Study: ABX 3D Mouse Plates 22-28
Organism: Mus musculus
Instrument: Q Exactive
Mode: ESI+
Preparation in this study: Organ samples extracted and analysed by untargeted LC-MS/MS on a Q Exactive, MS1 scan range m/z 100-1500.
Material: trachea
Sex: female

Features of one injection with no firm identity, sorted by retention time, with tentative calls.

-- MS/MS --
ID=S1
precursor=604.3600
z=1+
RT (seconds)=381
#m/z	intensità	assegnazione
86.0965	0.614	C5H12N+
146.9816	0.566	C2H5NaO4P+
184.0731	1.000
313.2749	0.067
380.0712	0.052
421.2928	0.528	C23H42NaO5+ (C5H14NO4P lost)
425.7353	0.055
545.2842	0.242	C25H47NaO9P+ (C3H9N lost)
604.3536	0.064	C28H56NNaO9P+ (precursor)
Assignment: Tentative composition C28H56NNaO9P+.

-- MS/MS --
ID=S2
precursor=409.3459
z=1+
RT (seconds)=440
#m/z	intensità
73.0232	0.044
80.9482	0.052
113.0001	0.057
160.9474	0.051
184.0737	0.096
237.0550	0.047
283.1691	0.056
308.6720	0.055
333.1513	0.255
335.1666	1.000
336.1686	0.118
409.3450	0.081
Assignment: Tentative composition C29H45O+. A better scan would help confirm this. Some main peaks are unassigned, so the spectrum may be mixed.

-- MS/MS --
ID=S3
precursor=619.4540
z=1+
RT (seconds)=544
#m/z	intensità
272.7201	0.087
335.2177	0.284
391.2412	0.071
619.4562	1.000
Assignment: Composition C35H64NaO7+; not identified further.
